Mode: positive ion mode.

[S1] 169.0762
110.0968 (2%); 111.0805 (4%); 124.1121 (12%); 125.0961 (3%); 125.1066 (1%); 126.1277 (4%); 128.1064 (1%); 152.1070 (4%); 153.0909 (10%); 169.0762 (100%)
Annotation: No formula scored well. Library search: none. Eluted at 2.9 min.

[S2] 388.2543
89.0598 (100%) [C4H9O2+]; 133.0860 (64%) [C6H13O3+]; 177.1121 (18%) [C8H17O4+]; 371.2274 (22%) [C16H35O9+ loss of NH3]; 372.2310 (6%)
Annotation: Likely Octaethylene glycol, OCCOCCOCCOCCOCCOCCOCCOCCO (C16H34O9, [M+NH4]+). Likely class: Organooxygen compounds. Eluted at 3.1 min.
Candidates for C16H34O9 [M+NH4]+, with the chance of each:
  Octaethylene glycol, OCCOCCOCCOCCOCCOCCOCCOCCO, p=0.70
  none of these, p=0.30

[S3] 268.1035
112.0504 (12%) [C4H6N3O+]; 136.0618 (15%) [C5H6N5+]; 143.0812 (4%) [C6H11N2O2+]; 152.0568 (100%) [C5H6N5O+]; 153.0605 (5%); 268.1026 (29%) [precursor]
Annotation: Likely Adenosine, Nc1ncnc2c1ncn2C1OC(CO)C(O)C1O or a close isomer (C10H13N5O4, [M+H]+). Eluted at 3.2 min.
Candidates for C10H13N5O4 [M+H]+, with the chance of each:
  Adenosine, Nc1ncnc2c1ncn2C1OC(CO)C(O)C1O, p=0.31
  none of these, p=0.69

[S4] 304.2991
91.0542 (38%) [C7H7+]; 92.0575 (5%); 152.0567 (22%); 153.0611 (11%); 154.0721 (8%); 212.2374 (24%) [C14H30N+ loss of C7H8]; 213.2401 (4%); 304.2993 (100%) [precursor]
Annotation: Likely Benzododecinium, CCCCCCCCCCCC[N+](C)(C)Cc1ccccc1 or a close isomer (C21H38N, [M]+). Likely class: Benzene and substituted derivatives. Eluted at 3.2 min.
Candidates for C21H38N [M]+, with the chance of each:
  Benzododecinium, CCCCCCCCCCCC[N+](C)(C)Cc1ccccc1, p=0.87
  none of these, p=0.13

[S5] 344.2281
89.0597 (100%) [C4H9O2+]; 133.0859 (84%) [C6H13O3+]; 170.1208 (5%); 177.1118 (23%) [C8H17O4+]; 177.9881 (4%); 233.8872 (5%); 237.0853 (7%); 300.0875 (5%); 327.2021 (36%) [C14H31O8+ loss of NH3]; 328.2064 (8%)
Annotation: Tentatively heptaethylene glycol, OCCOCCOCCOCCOCCOCCOCCO (C14H30O8, [M+NH4]+). Likely class: Organooxygen compounds. Eluted at 3.2 min.
Candidates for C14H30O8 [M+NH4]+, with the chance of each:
  heptaethylene glycol, OCCOCCOCCOCCOCCOCCOCCO, p=0.66
  none of these, p=0.34

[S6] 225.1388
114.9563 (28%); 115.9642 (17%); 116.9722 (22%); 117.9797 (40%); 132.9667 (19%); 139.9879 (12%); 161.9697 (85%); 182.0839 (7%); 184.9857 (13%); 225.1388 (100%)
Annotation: Likely inorganic or metal-containing ion. Eluted at 3.2 min.

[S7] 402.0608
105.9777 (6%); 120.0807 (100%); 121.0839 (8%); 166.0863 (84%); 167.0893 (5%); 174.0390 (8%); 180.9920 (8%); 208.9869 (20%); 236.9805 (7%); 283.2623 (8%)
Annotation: By mass alone: 120.0807 C8H10N+. Often a marker: 120.0807 (phenylalanine immonium); isomers are possible. Candidate ion formulas, none certain: C14H16N3O9S+ (score 0.24, explains 61%). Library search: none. Eluted at 3.3 min.

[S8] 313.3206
82.9186 (4%); 142.1585 (36%) [C9H20N+]; 143.1625 (6%); 172.1694 (58%) [C10H22NO+]; 173.1718 (5%); 313.3206 (100%) [precursor]
Annotation: C19H41N2O+; most likely C19H40N2O as [M+H]+. No structure assigned. This scan alone may not settle the call. Eluted at 3.3 min.

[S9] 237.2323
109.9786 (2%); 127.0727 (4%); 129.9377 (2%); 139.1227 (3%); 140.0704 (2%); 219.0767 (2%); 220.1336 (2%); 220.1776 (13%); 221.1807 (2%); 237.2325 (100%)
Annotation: By mass alone: 139.1227 C8H15N2+. No formula scored well. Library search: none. Eluted at 3.4 min.

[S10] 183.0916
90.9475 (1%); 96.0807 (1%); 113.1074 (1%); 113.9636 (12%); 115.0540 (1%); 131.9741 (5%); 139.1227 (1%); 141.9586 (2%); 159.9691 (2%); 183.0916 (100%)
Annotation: By mass alone: 115.0540 C9H7+. No formula scored well. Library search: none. Eluted at 3.4 min.

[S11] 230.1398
89.1244 (3%); 107.0493 (4%); 124.0870 (7%) [C6H10N3+]; 136.0620 (4%) [C5H6N5+ loss of C7H10]; 147.0915 (4%) [C9H11N2+ loss of C3H5N3]; 190.0974 (4%); 230.1398 (100%) [precursor]
Annotation: Ion formula probably C12H16N5+. This scan alone may not settle the call. Eluted at 3.5 min.

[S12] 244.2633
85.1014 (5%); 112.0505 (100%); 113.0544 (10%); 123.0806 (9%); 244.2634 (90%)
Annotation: No formula scored well. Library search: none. Eluted at 3.5 min.

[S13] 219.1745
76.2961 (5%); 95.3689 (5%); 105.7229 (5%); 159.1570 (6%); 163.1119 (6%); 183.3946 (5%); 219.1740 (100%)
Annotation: Ion formula C15H23O+; adduct and structure open. This scan alone may not settle the call. Eluted at 3.5 min.

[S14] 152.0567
108.0445 (1%); 110.0348 (3%) [C4H4N3O+ loss of CH2N2]; 111.0552 (1%); 112.0505 (14%) [C4H6N3O+ loss of CN2]; 125.0708 (1%); 128.0455 (3%); 134.0962 (3%); 135.0299 (1%) [C5H3N4O+ loss of NH3]; 135.0549 (1%); 152.0567 (100%) [precursor]
Annotation: Ion formula C5H6N5O+; adduct and structure open. This scan alone may not settle the call. Eluted at 3.5 min.

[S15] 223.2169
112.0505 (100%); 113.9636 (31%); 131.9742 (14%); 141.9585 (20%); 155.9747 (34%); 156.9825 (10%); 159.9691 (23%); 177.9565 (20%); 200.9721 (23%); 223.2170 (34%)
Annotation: Ion formula probably C14H27N2+. Another ion of the same compound would help confirm this. Some main peaks are unassigned, so the spectrum may be mixed. Eluted at 3.5 min.

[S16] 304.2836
88.0757 (15%) [C4H10NO+]; 91.0542 (100%) [C7H7+]; 118.0861 (5%) [C5H12NO2+]; 122.0811 (24%) [C4H12NO3+]; 212.2372 (59%) [C14H30N+ loss of C3H8O3]; 213.2407 (11%); 256.2631 (63%) [C16H34NO+ loss of CH4O2]; 257.2668 (19%); 286.2728 (4%)
Annotation: Ion formula probably C17H38NO3+. This scan alone may not settle the call. Eluted at 3.6 min.

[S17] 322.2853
241.8428 (3%); 249.1957 (4%) [C15H25N2O+ loss of C4H11N]; 296.1181 (3%); 305.2581 (15%) [C19H33N2O+ loss of NH3]; 306.2616 (4%); 322.2852 (100%) [precursor]
Annotation: C19H36N3O+; most likely C19H35N3O as [M+H]+. No structure assigned. Eluted at 3.6 min.

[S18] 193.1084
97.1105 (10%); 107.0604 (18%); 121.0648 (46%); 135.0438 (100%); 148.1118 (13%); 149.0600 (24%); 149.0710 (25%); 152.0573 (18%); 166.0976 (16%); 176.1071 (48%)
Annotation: Losses from the precursor: HCN to 166.0976. By mass alone: 166.0976 C8H12N3O+, 148.1118 C10H14N+, 121.0648 C8H9O+, 107.0604 C6H7N2+. No formula scored well. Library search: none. Eluted at 3.6 min.

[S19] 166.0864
120.0807 (100%) [C8H10N+ loss of CH2O2]; 121.0842 (14%); 124.0869 (15%); 125.0709 (7%); 125.1073 (14%); 139.1231 (4%)
Annotation: [M+H]+ of C9H11NO2; a weak lead is Phenylalanine, NC(Cc1ccccc1)C(=O)O or something close to it. Likely class: Carboxylic acids and derivatives. Eluted at 3.6 min.
Candidates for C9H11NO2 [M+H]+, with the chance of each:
  Phenylalanine, NC(Cc1ccccc1)C(=O)O, p=0.44
  none of these, p=0.56

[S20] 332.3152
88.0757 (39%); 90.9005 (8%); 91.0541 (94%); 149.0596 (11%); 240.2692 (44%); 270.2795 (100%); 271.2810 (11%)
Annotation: Candidate ion formulas, none certain: C19H42NO3+ (score 0.61, explains 85%). Assuming C19H42NO3+: main product ions: 270.2795 C17H36NO+, 240.2692 C16H34N+, 91.0541 C7H7+, 88.0757 C4H10NO+. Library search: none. Eluted at 3.7 min.

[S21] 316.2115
102.0913 (100%) [C5H12NO+]; 123.1167 (22%) [C9H15+]; 316.2115 (45%) [precursor]
Annotation: C16H30NO5+; most likely C16H29NO5 as [M+H]+. No structure assigned. Likely class: Fatty Acyls. Eluted at 3.7 min.
Candidates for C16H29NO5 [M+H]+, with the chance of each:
  COC(=O)CCC(=O)OCCN1C(C)(C)CC(O)CC1(C)C, p=0.11
  CC1(C)CC(OC(=O)CCCC(=O)O)CC(C)(C)N1CCO (in silico), p=0.03
  COC(=O)CCC(=O)OC1CC(C)(C)N(CCO)C(C)(C)C1 (in silico), p=0.03
  none of these, p=0.83

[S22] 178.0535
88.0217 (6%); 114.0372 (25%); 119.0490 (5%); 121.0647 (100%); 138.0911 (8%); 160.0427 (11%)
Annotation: Ion formula C6H12NO3S+; adduct and structure open. Another ion of the same compound would help confirm this. Some main peaks are unassigned, so the spectrum may be mixed. Eluted at 3.7 min.

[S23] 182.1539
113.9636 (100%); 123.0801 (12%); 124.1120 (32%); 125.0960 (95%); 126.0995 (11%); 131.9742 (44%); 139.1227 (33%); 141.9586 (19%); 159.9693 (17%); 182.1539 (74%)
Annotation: C11H20NO+; most likely C11H19NO as [M+H]+. No structure assigned. Eluted at 3.8 min.

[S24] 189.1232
84.0445 (42%) [C4H6NO+]; 102.0549 (13%) [C4H8NO2+ loss of C4H9NO]; 130.0498 (100%) [C5H8NO3+ loss of C3H9N]; 131.0532 (8%); 147.0764 (12%) [C5H11N2O3+ loss of C3H6]; 148.0603 (16%); 172.0968 (20%) [C8H14NO3+ loss of NH3]
Annotation: C8H17N2O3+; most likely C8H16N2O3 as [M+H]+. No structure assigned. Likely class: Carboxylic acids and derivatives. Eluted at 4.0 min.
Candidates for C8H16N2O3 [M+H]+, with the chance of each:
  propan-2-yl (2S)-2,5-diamino-5-oxopentanoate, CC(C)OC(=O)C(N)CCC(N)=O, p=0.17
  none of these, p=0.83

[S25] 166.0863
120.0808 (100%) [C8H10N+ loss of CH2O2]; 121.0841 (15%); 124.0869 (9%); 125.1073 (8%); 139.1230 (5%)
Annotation: [M+H]+ of C9H11NO2; a weak lead is Phenylalanine, NC(Cc1ccccc1)C(=O)O or something close to it. Likely class: Carboxylic acids and derivatives. Eluted at 4.0 min.
Candidates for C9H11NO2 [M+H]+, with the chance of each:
  Phenylalanine, NC(Cc1ccccc1)C(=O)O, p=0.44
  none of these, p=0.56

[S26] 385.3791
324.3257 (100%) [C21H42NO+ loss of C2H7NO]; 325.3290 (30%); 385.3776 (10%) [precursor]
Annotation: C23H49N2O2+; most likely C23H48N2O2 as [M+H]+. No structure assigned. Eluted at 4.0 min.
Candidates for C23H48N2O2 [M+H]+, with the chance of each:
  N,N-dimethyl-3-(octadecanoylamino)propan-1-amine oxide, CCCCCCCCCCCCCCCCCC(=O)NCCC[N+](C)(C)[O-], p=0.24
  N-[2-(2-hydroxyethylamino)ethyl]nonadecanamide, CCCCCCCCCCCCCCCCCCC(=O)NCCNCCO, p=0.06
  CC(C)CCCCCCCCCCCCCCC(=O)NCCC[N+](C)(C)[O-], p=0.05
  none of these, p=0.65

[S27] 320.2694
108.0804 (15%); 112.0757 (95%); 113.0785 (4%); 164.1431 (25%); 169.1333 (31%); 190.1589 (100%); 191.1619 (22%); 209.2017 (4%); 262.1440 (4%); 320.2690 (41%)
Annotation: Candidate ion formulas, none certain: C19H34N3O+ (score 0.86, explains 78%). Top candidate: [M+H]+ of C19H33N3O. Assuming C19H34N3O+: fragments: 209.2017 C13H25N2+, 190.1589 C13H20N+, 169.1333 C9H17N2O+, 164.1431 C11H18N+, 112.0757 C6H10NO+, 108.0804 C7H10N+. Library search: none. Eluted at 4.1 min.

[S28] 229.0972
146.0603 (25%) [C9H8NO+ loss of C4H5NO]; 183.0918 (90%) [C12H11N2+ loss of CH2O2]; 184.0954 (18%); 188.0703 (22%) [C11H10NO2+ loss of C2H3N]; 189.1131 (8%); 213.1133 (8%); 229.0973 (100%) [precursor]
Annotation: Ion formula probably C13H13N2O2+. Eluted at 4.3 min.
Candidates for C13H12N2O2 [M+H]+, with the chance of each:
  CC1=NC(C(=O)O)Cc2c1[nH]c1ccccc21, p=0.32
  none of these, p=0.68

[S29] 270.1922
98.0602 (6%) [C5H8NO+]; 183.1492 (24%) [C10H19N2O+ loss of C2H5N3O]; 211.1442 (88%) [C11H19N2O2+ loss of CH5N3]; 212.1477 (17%); 253.1660 (16%) [C12H21N4O2+ loss of NH3]; 270.1923 (100%) [precursor]
Annotation: [M+H]+ of C12H23N5O2; a weak lead is cyclo(L-Leu-Arg), CC(C)CC1NC(=O)C(CCCNC(=N)N)NC1=O or something close to it. Likely class: Carboxylic acids and derivatives. Eluted at 4.3 min.
Candidates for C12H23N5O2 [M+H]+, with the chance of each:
  cyclo(L-Leu-Arg), CC(C)CC1NC(=O)C(CCCNC(=N)N)NC1=O, p=0.36
  CCC(C)C1NC(=O)C(CCCNC(=N)N)NC1=O (in silico), p=0.08
  none of these, p=0.56

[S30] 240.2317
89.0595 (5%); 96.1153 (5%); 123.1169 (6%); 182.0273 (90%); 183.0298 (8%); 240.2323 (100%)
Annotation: Ion formula C15H30NO+; adduct and structure open. This scan alone may not settle the call. Eluted at 4.3 min.

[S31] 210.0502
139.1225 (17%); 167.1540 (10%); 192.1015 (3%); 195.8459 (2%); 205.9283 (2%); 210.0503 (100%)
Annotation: No formula scored well. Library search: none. Eluted at 4.3 min.

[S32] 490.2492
145.9995 (3%); 185.0892 (3%) [C6H14N2NaO3+]; 294.2881 (3%); 329.1782 (12%); 346.1578 (10%); 379.6913 (3%); 445.9698 (3%); 490.2493 (100%) [precursor]
Annotation: Likely Tobramycin, NCC1OC(OC2C(N)CC(N)C(OC3OC(CO)C(O)C(N)C3O)C2O)C(N)CC1O (C18H37N5O9, [M+Na]+). Likely class: Organooxygen compounds. Eluted at 4.3 min.
Candidates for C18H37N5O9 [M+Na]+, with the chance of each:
  Tobramycin, NCC1OC(OC2C(N)CC(N)C(OC3OC(CO)C(O)C(N)C3O)C2O)C(N)CC1O, p=0.84
  none of these, p=0.16

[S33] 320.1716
98.0600 (7%) [C5H8NO+]; 155.0825 (7%) [C7H11N2O2+]; 233.1285 (27%) [C13H17N2O2+ loss of C2H5N3O]; 260.1389 (7%) [C14H18N3O2+ loss of CH4N2O]; 261.1230 (93%) [C14H17N2O3+ loss of CH5N3]; 262.1269 (28%); 303.1436 (15%); 320.1715 (100%) [precursor]
Annotation: [M+H]+ of C15H21N5O3; a weak lead is N=C(N)NCCCC1NC(=O)C(Cc2ccc(O)cc2)NC1=O or something close to it. Likely class: Carboxylic acids and derivatives. Eluted at 4.4 min.
Candidates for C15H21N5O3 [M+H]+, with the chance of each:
  N=C(N)NCCCC1NC(=O)C(Cc2ccc(O)cc2)NC1=O, p=0.68
  none of these, p=0.32

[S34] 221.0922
119.0490 (9%) [C8H7O+]; 130.0655 (9%) [C9H8N+ loss of C2H5NO3]; 148.9643 (22%); 157.0759 (9%) [C10H9N2+ loss of CH2O2 + H2O]; 158.0595 (29%) [C10H8NO+ loss of CH5NO2]; 175.0866 (100%) [C10H11N2O+ loss of CH2O2]; 176.0899 (21%); 178.1225 (8%); 204.1383 (21%); 221.0927 (26%) [precursor]
Annotation: Tentatively Oxindolylalanine, NC(CC1C(=O)Nc2ccccc21)C(=O)O (C11H12N2O3, [M+H]+). Eluted at 4.4 min.
Candidates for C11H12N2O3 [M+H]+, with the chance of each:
  Oxindolylalanine, NC(CC1C(=O)Nc2ccccc21)C(=O)O, p=0.59
  O=C(O)C1CC2c3ccccc3NOC2N1, p=0.04
  2-(3-amino-2-oxo-3,4-dihydro-1H-quinolin-4-yl)acetic acid, NC1C(=O)Nc2ccccc2C1CC(=O)O, p=0.04
  O=C(O)C1CC2(O)c3ccccc3NC2N1, p=0.03
  none of these, p=0.30

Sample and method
Sample origin: Homo sapiens
MS platform: Q Exactive
Study design: Sputum methanol extracts from cystic fibrosis patients treated with tobramycin were analysed by HILIC LC-MS/MS to detect tobramycin and its metabolites. Some patients had Aspergillus reads in oxygen experiments and others did not. Each patient has five replicate injections.
Run details: method: HILIC positive DDA Q Exactive; clinical group: cystic fibrosis; treatment: tobramycin; extract: methanol, then water/methanol 4:1; aspergillus reads: absent; material: sputum
Study: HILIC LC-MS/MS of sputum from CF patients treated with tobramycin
